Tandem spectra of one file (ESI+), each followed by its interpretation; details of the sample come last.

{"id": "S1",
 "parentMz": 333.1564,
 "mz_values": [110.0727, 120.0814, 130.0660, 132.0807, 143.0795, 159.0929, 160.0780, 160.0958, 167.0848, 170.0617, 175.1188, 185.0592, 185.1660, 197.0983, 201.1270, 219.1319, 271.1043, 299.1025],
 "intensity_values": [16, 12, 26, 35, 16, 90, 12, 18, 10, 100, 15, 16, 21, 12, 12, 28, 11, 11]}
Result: Ion formula C16H21N4O4+; adduct and structure open. A better scan would help confirm this. Elutes at 3.1 min.

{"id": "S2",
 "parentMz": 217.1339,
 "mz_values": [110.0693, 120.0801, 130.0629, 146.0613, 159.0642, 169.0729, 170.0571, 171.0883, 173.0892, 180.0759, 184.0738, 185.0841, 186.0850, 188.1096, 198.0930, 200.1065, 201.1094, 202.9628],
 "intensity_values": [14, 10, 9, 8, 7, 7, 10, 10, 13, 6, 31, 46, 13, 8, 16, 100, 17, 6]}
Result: Mass differences fit NH3 to 200.1065. Small ions: 120.0801 C8H10N+. No confident formula. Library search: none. Elutes at 3.0 min.

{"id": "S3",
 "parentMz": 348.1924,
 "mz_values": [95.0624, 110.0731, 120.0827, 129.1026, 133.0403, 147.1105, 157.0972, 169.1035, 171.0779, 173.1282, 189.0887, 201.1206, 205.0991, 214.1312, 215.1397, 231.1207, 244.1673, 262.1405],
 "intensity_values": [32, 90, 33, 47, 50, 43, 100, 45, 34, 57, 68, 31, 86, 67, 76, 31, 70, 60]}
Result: Small ions: 173.1282 C8H17N2O2+, 157.0972 C7H13N2O2+, 129.1026 C6H13N2O+. No confident formula. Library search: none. Elutes at 3.3 min.

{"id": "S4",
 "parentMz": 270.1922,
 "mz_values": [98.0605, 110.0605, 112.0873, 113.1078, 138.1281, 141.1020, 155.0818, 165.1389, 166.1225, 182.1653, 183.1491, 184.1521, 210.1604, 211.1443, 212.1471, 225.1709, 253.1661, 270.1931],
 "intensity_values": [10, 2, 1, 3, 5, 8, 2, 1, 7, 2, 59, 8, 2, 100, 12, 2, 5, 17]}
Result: [M+H]+ of C12H23N5O2; a weak lead is cyclo(L-Leu-Arg), CC(C)CC1NC(=O)C(CCCNC(=N)N)NC1=O or something close to it. Likely class: Carboxylic acids and derivatives. Elutes at 3.2 min.
Candidates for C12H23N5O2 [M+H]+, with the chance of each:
cyclo(L-Leu-Arg), CC(C)CC1NC(=O)C(CCCNC(=N)N)NC1=O: 0.36
CCC(C)C1NC(=O)C(CCCNC(=N)N)NC1=O (in silico): 0.08
none of these: 0.56
Annotated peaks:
270.1931: precursor
253.1661: C12H21N4O2+
211.1443: C11H19N2O2+
183.1491: C10H19N2O+
166.1225: C10H16NO+
141.1020: C7H13N2O+
138.1281: C9H16N+
98.0605: C5H8NO+

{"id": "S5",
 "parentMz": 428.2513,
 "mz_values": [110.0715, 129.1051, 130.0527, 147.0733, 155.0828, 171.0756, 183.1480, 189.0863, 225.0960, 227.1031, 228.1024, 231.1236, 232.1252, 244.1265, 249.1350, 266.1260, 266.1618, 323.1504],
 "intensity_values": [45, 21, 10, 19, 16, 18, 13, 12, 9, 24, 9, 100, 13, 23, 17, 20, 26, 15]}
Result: Small ions: 171.0756 C7H11N2O3+. No confident formula. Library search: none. Elutes at 3.2 min.

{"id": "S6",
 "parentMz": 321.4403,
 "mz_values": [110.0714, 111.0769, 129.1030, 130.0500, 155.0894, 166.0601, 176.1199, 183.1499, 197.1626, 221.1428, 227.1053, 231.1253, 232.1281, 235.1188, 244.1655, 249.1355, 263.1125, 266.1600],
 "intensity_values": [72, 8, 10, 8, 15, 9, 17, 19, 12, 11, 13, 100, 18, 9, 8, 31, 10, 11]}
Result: No confident formula. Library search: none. Elutes at 3.2 min.

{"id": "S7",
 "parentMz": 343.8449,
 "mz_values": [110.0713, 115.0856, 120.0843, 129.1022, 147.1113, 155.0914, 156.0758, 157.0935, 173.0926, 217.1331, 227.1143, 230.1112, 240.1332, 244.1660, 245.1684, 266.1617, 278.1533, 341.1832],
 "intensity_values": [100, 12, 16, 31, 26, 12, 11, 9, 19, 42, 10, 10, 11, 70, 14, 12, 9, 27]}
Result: Small ions: 129.1022 C6H13N2O+, 115.0856 C5H11N2O+. No confident formula. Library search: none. Elutes at 3.1 min.

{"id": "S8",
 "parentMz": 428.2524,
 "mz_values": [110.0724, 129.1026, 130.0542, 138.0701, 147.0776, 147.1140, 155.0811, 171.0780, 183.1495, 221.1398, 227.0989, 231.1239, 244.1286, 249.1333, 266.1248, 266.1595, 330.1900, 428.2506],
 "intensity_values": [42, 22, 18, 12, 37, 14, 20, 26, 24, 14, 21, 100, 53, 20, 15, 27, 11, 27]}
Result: Small ions: 155.0811 C7H11N2O2+, 129.1026 C6H13N2O+. No confident formula. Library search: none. Elutes at 3.3 min.

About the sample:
Acquired on: maXis
Preparation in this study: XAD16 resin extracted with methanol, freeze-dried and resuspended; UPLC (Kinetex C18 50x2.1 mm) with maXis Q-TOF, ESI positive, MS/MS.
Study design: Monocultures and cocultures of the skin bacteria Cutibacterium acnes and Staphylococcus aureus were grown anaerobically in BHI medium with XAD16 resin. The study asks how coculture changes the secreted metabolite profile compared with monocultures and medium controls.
Extract: methanol-water (4:1)
Method: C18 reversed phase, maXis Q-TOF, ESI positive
Medium: BHI with XAD16
Run type: medium control
Project: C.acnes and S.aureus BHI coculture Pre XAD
